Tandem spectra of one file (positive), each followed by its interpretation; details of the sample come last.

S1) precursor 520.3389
86.0963:14(C5H12N+) 104.1068:41(C5H14NO+) 124.9997:4(C2H6O4P+) 184.0731:100(C5H15NO4P+) 306.2789:5(C20H36NO+) 520.3385:11(C26H51NO7P+ (precursor))
Interpretation: Likely formula C26H50NO7P ([M+H]+, ion C26H51NO7P+). Elutes at 379 s.

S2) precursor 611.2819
114.0548:10(C5H8NO2+) 157.0969:8(C7H13N2O2+) 194.1173:14(C11H16NO2+) 195.1208:11(C7H16N4NaO+) 394.1729:9(C20H25N3NaO4+) 454.3093:8(C32H40NO+ loss of CN3NaO5) 455.3120:13 483.3069:13 491.2256:13(C25H32N4NaO5+ loss of C8H8O) 611.2819:100(C33H40N4NaO6+ (precursor))
Interpretation: Likely formula C33H40N4O6 ([M+Na]+, ion C33H40N4NaO6+). This ion alone may not settle the call. Elutes at 380 s.

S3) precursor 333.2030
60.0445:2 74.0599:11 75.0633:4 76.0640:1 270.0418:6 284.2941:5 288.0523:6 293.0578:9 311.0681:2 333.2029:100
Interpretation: Best ion formula, uncertain: C18H30NaO4+. A better scan would help confirm this. Elutes at 381 s.

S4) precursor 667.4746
70.0651:17(C4H8N+) 100.1119:100(C6H14N+) 194.1173:74(C11H16NO2+) 213.1957:14(C12H25N2O+) 241.1543:37(C12H21N2O3+) 269.1491:42(C13H21N2O4+) 354.2380:33(C18H32N3O4+) 467.3221:20(C24H43N4O5+) 594.4214:41(C31H56N5O6+ loss of C3H7NO) 622.4153:67(C32H56N5O7+ loss of C2H7N)
Interpretation: Best ion formula, uncertain: C34H63N6O7+. Elutes at 381 s.

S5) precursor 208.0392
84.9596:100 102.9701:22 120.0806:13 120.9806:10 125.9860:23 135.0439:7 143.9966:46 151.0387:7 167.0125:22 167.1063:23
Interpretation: Reads as inorganic or metal-containing ion. Elutes at 382 s.

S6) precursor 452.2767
70.0651:5(C4H8N+) 100.1119:15(C6H14N+) 184.1330:5(C10H18NO2+) 194.1174:4(C11H16NO2+) 212.1278:7(C11H18NO3+) 236.0890:16(C10H15NNaO4+) 257.1872:6(C16H26NaO+ loss of C10H13NO3) 434.2657:12(C26H37NNaO3+ loss of H2O) 435.2687:2 452.2759:100(C26H39NNaO4+ (precursor))
Interpretation: [M+Na]+ of C26H39NO4; probably Antibiotic PF 1052, CCC(C)C1C(=O)C(=C(O)C2C3C(C)CC(C)CC3C=CC2C2(C)OC2C)C(=O)N1C or a near isomer. Elutes at 384 s.
Ranked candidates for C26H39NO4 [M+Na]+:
Antibiotic PF 1052, CCC(C)C1C(=O)C(=C(O)C2C3C(C)CC(C)CC3C=CC2C2(C)OC2C)C(=O)N1C: 0.30
CC(C)CC1C(=O)C(=C(O)C2C3C(C)CC(C)CC3C=CC2C2(C)OC2C)C(=O)N1C: 0.04
Myceliothermophin F, CC=C(C)C1C(C)=CC2(C)CC(C)(O)CCC2C1C(=O)C1=CC(O)(CC(C)C)NC1=O: 0.03
other: 0.63

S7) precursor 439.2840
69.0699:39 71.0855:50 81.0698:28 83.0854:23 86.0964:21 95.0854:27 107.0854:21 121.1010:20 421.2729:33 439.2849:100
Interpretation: Mass differences fit H2O to 421.2729. Low-mass fragments fit 121.1010 C9H13+, 107.0854 C8H11+, 95.0854 C7H11+, 86.0964 C5H12N+, 83.0854 C6H11+, 81.0698 C6H9+, 71.0855 C5H11+, 69.0699 C5H9+. Elutes at 386 s.

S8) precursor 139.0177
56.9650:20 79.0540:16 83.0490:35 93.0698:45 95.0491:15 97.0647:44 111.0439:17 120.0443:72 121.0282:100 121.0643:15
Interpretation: Probably not a sample metabolite as such: calcium adduct ion, CaC4H7N2O+. A better scan would help confirm this. Elutes at 388 s.

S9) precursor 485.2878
57.0701:19(C4H9+) 69.0699:19(C5H9+) 71.0855:20(C5H11+) 85.1010:16(C6H13+) 89.0597:27(C4H9O2+) 146.9815:28 313.2733:100(C19H37O3+ loss of C3H9O6P) 425.2680:25 426.2707:15 443.2778:23
Interpretation: A weak lead: LPG 16:0, C22H45O9P, [M+H]+. A better scan would help confirm this. Elutes at 390 s.

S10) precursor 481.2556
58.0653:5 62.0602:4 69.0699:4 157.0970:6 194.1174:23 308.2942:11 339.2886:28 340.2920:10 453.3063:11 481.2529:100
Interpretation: Composition C27H38NaO6+; not identified further. This ion alone may not settle the call. Elutes at 392 s.

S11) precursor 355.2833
67.0543:56(C5H7+) 71.0855:46(C5H11+) 81.0698:97(C6H9+) 95.0854:100(C7H11+) 109.1011:78(C8H13+) 182.1174:77 200.1279:86 245.2260:58(C18H29+ loss of C3H10O4) 263.2367:68(C18H31O+ loss of C3H8O3) 312.2531:58
Interpretation: Likely formula C21H38O4 ([M+H]+, ion C21H39O4+). Elutes at 393 s.

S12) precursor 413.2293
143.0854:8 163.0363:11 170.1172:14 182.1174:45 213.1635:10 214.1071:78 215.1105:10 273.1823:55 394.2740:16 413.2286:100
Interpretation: Composition C23H34NaO5+; not identified further. A better scan would help confirm this. Elutes at 394 s.

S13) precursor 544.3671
69.0699:81(C5H9+) 83.0855:23(C6H11+) 86.0963:25 88.0392:35 104.1069:100 116.0341:18 134.0447:76 146.9816:43 393.3145:34 485.2632:57
Interpretation: Best ion formula, uncertain: C25H54NO11+. The call may need more than this one scan. Elutes at 396 s.

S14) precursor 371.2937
81.0698:92(C6H9+) 95.0854:91(C7H11+) 101.0596:53(C5H9O2+) 107.0854:63(C8H11+) 109.1010:77(C8H13+) 121.1010:56(C9H13+) 129.0544:79 147.0649:100 353.2837:59(C25H37O+ loss of H2O) 371.2950:94(C25H39O2+ (precursor))
Interpretation: Composition C25H39O2+; not identified further. Elutes at 396 s.

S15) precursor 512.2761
135.0802:28(C9H11O+) 173.0958:7(C12H13O+) 227.0830:100(C12H16ClO2+) 228.0863:6 359.1401:7
Interpretation: Likely formula C27H39ClO6 ([M+NH4]+, ion C27H43ClNO6+). Class: Benzene and substituted derivatives. Elutes at 397 s.
Ranked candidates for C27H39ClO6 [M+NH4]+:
CCCCOCCOCC(O)COc1ccc(C(C)(C)c2ccc(OCC(O)CCl)cc2)cc1 (in silico): 0.19
other: 0.81

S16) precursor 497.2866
104.1068:5 135.0803:6(C9H11O+) 184.0731:8(C9H12O4+•) 227.0830:1 229.0799:9 236.1489:9 371.2184:32(C21H32NaO4+ loss of C7H10O2) 372.2218:4 480.3676:2 497.2864:100(C28H42NaO6+ (precursor))
Interpretation: Likely formula C28H42O6 ([M+Na]+, ion C28H42NaO6+). Elutes at 398 s.

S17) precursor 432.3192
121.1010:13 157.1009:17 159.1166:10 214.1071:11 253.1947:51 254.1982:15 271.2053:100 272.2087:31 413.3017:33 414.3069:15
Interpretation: Low-mass fragments fit 159.1166 C12H15+, 157.1009 C12H13+, 121.1010 C9H13+. Elutes at 399 s.

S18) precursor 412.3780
182.1173:63(C10H16NO2+) 214.1070:100 253.1948:25 255.2314:38(C16H31O2+ loss of C9H19NO) 269.1896:58 270.1931:37 271.2053:33 312.2891:67(C19H38NO2+ loss of C6H12O) 394.2738:25 412.3766:90(C25H50NO3+ (precursor))
Interpretation: Best ion formula, uncertain: C25H50NO3+. Elutes at 400 s.
Ranked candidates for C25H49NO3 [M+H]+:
CCCCCCCCCCCCCC(=O)OCCN1C(C)(C)CC(O)CC1(C)C (in silico): 0.15
other: 0.85

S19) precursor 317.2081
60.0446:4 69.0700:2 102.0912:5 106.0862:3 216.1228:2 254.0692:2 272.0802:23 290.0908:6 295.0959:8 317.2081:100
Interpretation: Best ion formula, uncertain: C18H30NaO3+. A better scan would help confirm this. Elutes at 400 s.

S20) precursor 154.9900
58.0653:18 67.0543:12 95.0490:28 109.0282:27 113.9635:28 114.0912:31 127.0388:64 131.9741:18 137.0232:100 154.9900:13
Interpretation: Probably not a sample metabolite as such: iron adduct ion, FeC4H7N2O+. A better scan would help confirm this. Elutes at 400 s.

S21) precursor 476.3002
135.0802:23(C9H11O+) 173.0958:11(C12H13O+) 191.1063:100(C12H15O2+ (*C(C)(C)c1ccc(OCC2CO2)cc1)) 192.1097:8 309.2054:6(C18H29O4+ (*C(C)(C)c1ccc(OCC(O)COCCOCCCC)cc1)) 323.1635:4
Interpretation: [M+NH4]+ of C27H38O6, probably CCCCOCCOCC(O)COc1ccc(C(C)(C)c2ccc(OCC3CO3)cc2)cc1. Class: Benzene and substituted derivatives. Elutes at 401 s.
Ranked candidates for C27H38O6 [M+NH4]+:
CCCCOCCOCC(O)COc1ccc(C(C)(C)c2ccc(OCC3CO3)cc2)cc1: 0.78
other: 0.22

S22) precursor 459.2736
135.0802:29(C9H11O+) 173.0958:15(C12H13O+) 191.1063:100(C12H15O2+ (*C(C)(C)c1ccc(OCC2CO2)cc1)) 192.1097:8 235.1323:4(C14H19O3+)
Interpretation: [M+H]+ of C27H38O6, probably CCCCOCCOCC(O)COc1ccc(C(C)(C)c2ccc(OCC3CO3)cc2)cc1. Elutes at 401 s.
Ranked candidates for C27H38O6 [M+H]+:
CCCCOCCOCC(O)COc1ccc(C(C)(C)c2ccc(OCC3CO3)cc2)cc1: 0.71
other: 0.29

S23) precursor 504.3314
81.0698:16(C6H9+) 102.0913:14 135.0802:23(C9H11O+) 173.0956:14(C12H13O+) 177.0880:23 191.1064:100(C12H15O2+) 207.0990:21 340.3187:14 463.2818:12 487.1377:10
Interpretation: Best ion formula, uncertain: C29H46NO6+. Elutes at 403 s.

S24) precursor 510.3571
69.0699:9(C5H9+) 157.1009:22(C12H13+) 159.1165:22(C12H15+) 171.1165:7(C13H15+) 253.1947:4(C19H25+) 377.3193:100(C28H41+ loss of C4H7NO4) 378.3227:18
Interpretation: Best ion formula, uncertain: C32H48NO4+. Elutes at 404 s.

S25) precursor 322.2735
62.0602:100(C2H8NO+) 67.0543:8(C5H7+) 81.0698:10(C6H9+) 93.0698:6(C7H9+) 95.0854:9(C7H11+) 109.1011:6(C8H13+) 121.1010:6(C9H13+) 173.0959:21(C12H13O+ loss of C8H23NO) 191.1064:9 322.2741:12(C20H36NO2+ (precursor))
Interpretation: A weak lead: NAE 18:3, C20H35NO2, [M+H]+. Elutes at 404 s.

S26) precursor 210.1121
112.0391:19(C5H6NO2+ loss of C6H10O) 150.0546:5(C8H8NO2+ loss of C3H8O) 151.0388:4(C8H7O3+ loss of C3H9N) 154.0496:100(C7H8NO3+ loss of C4H8) 155.0530:4 168.0648:13(C8H10NO3+ loss of C3H6) 169.0492:16 210.1119:11(C11H16NO3+ (precursor))
Interpretation: Likely formula C11H15NO3 ([M+H]+, ion C11H16NO3+). Elutes at 404 s.

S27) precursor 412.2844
85.0647:17(C5H9O+) 170.1173:16(C9H16NO2+) 182.1173:67(C10H16NO2+) 213.1635:16(C16H21+ loss of C10H17NO3) 214.1070:100 225.1636:11(C17H21+ loss of C9H17NO3) 269.1896:34(C19H25O+ loss of C7H13NO2) 271.2053:14(C19H27O+ loss of C7H11NO2) 394.2739:26(C26H36NO2+ loss of H2O) 412.2849:61(C26H38NO3+ (precursor))
Interpretation: Composition C26H38NO3+; not identified further. Elutes at 405 s.

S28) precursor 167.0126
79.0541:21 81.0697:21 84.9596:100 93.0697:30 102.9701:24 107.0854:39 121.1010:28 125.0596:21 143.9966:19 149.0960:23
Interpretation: Best ion formula, uncertain: C11H3O2+. May be an in-source fragment. Elutes at 405 s.

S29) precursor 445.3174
69.0335:94(C4H5O+) 81.0698:45(C6H9+) 95.0854:43(C7H11+) 129.0544:100(C6H9O3+) 147.0650:37(C6H11O4+) 183.0414:43 285.1845:40 405.1662:55 409.2709:50 427.2783:55
Interpretation: Likely formula C24H44O7 ([M+H]+, ion C24H45O7+). Elutes at 405 s.

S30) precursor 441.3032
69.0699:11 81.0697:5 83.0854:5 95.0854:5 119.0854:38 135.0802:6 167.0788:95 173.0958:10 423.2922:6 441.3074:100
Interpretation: Low-mass fragments fit 135.0802 C9H11O+, 119.0854 C9H11+, 95.0854 C7H11+, 83.0854 C6H11+, 81.0697 C6H9+, 69.0699 C5H9+. Elutes at 407 s.

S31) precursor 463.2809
67.0543:15(C5H7+) 69.0699:14(C5H9+) 81.0698:21(C6H9+) 95.0854:18(C7H11+) 98.9841:12(H4O4P+) 127.0153:12(C2H8O4P+) 183.0415:25(C5H12O5P+) 337.2731:100(C21H37O3+ loss of C2H7O4P) 338.2769:13 463.2811:19(C23H44O7P+ (precursor))
Interpretation: [M+H]+ of C23H43O7P; a weak lead is CCCCCC=CCC=CCCCCCCCC(=O)OCC(O)COP(=O)(O)OCC or something close to it. Elutes at 407 s.
Ranked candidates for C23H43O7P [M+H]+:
CCCCCC=CCC=CCCCCCCCC(=O)OCC(O)COP(=O)(O)OCC: 0.59
CCCCCC=CCC=CCCCCCCCC(=O)OC(CO)COP(=O)(O)OCC (in silico): 0.03
other: 0.38

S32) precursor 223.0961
111.0439:37(C6H7O2+ loss of C6H8O2) 113.9636:25 135.0802:20(C9H11O+ loss of C3H4O3) 141.9584:21 145.0646:19(C10H9O+ loss of C2H6O3) 159.9689:26 181.0856:100(C10H13O3+ loss of C2H2O) 183.1013:43 205.0856:22(C12H13O3+ loss of H2O) 223.0959:89(C12H15O4+ (precursor))
Interpretation: Likely formula C12H14O4 ([M+H]+, ion C12H15O4+). Elutes at 407 s.

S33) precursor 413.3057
69.0699:20(C5H9+) 97.0647:33(C6H9O+) 109.0647:16(C7H9O+) 119.0854:16(C9H11+) 161.1321:16(C12H17+) 182.1173:32 214.1070:60 269.1895:100(C19H25O+ loss of C8H16O2) 271.2052:50(C19H27O+ loss of C8H14O2) 413.3042:82(C27H41O3+ (precursor))
Interpretation: Best ion formula, uncertain: C27H41O3+. Elutes at 409 s.
Ranked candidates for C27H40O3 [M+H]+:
spirost-4-en-3-one, CC1CCC2(OC1)OC1CC3C4CCC5=CC(=O)CCC5(C)C4CCC3(C)C1C2C: 0.44
other: 0.56

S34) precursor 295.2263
67.0543:22(C5H7+) 69.0699:20(C5H9+) 81.0698:27(C6H9+) 93.0698:27(C7H9+) 95.0490:21(C6H7O+) 107.0854:21(C8H11+ loss of C10H20O3) 133.1010:17(C10H13+ loss of C8H18O3) 151.1115:49(C10H15O+ loss of C8H16O2) 161.1323:17(C12H17+ loss of C6H14O3) 277.2157:100(C18H29O2+ loss of H2O)
Interpretation: A weak lead: FA 18:3;O, C18H30O3, [M+H]+. Elutes at 410 s.

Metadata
Organism or sample type: Alternaria
Instrument: Q Exactive
Run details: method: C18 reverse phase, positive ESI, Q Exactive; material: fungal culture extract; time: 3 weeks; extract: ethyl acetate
Data set: Chemical and Genetic Fungal Diversity
Tags: LCMS, ALTERNARIA
